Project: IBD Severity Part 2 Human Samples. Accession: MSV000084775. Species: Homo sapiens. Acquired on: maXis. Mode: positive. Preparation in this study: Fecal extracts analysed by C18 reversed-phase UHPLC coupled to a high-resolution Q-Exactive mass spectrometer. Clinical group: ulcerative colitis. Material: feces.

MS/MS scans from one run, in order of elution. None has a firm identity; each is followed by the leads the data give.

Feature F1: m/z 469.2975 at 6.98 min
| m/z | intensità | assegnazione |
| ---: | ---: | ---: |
| 69.0702 | 66 | C5H9+ |
| 98.9831 | 614 | H4O4P+ |
| 121.0993 | 43 | C9H13+ |
| 123.1169 | 43 | C9H15+ |
| 155.0105 | 999 |  |
| 156.0134 | 39 |  |
| 159.1119 | 53 |  |
| 173.0215 | 44 |  |
| 177.1596 | 60 |  |
| 421.2663 | 267 | C21H42O6P+ (loss of CH4O2) |
| 422.2723 | 96 |  |
| 453.3279 | 38 |  |
-> A weak lead: LPG O-16:1, C22H45O8P, [M+H]+. This scan alone may not settle the call. (p = 0.64)

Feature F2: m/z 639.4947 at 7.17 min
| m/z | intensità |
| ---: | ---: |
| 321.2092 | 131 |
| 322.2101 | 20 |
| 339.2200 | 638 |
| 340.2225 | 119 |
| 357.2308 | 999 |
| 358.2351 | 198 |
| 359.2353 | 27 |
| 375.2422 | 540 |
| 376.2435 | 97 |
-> Tentative composition C36H67N2O7+. The call may need more than this one scan. Some main peaks are unassigned, so the spectrum may be mixed.

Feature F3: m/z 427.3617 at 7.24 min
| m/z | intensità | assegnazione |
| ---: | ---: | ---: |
| 93.0689 | 147 | C7H9+ |
| 95.0847 | 187 | C7H11+ |
| 107.0855 | 171 | C8H11+ |
| 109.1006 | 192 | C8H13+ |
| 121.0995 | 260 | C9H13+ |
| 133.1023 | 297 | C10H13+ |
| 135.1163 | 181 | C10H15+ |
| 151.0733 | 133 | C9H11O2+ |
| 151.1097 | 129 | C10H15O+ |
| 189.1627 | 187 | C14H21+ |
| 201.1629 | 255 | C15H21+ |
| 220.9343 | 186 |  |
| 321.2094 | 287 |  |
| 322.2166 | 154 |  |
| 339.2187 | 999 |  |
| 340.2242 | 156 |  |
| 357.2316 | 295 |  |
| 358.2282 | 177 |  |
-> Tentative composition C29H47O2+. This scan alone may not settle the call. (p = 0.69).
Candidates for C29H46O2 [M+H]+, with the chance of each: CC(C)=CCCC(C)=CCCC(C)CCCC1(C)CCc2c(C)c(O)c(C)c(C)c2O1: 0.28; CC(C)=CCCC(C)=CCCC(C)=CCCC(C)CCc1c(C)c(O)c(C)c(C)c1O: 0.05; none of these: 0.67
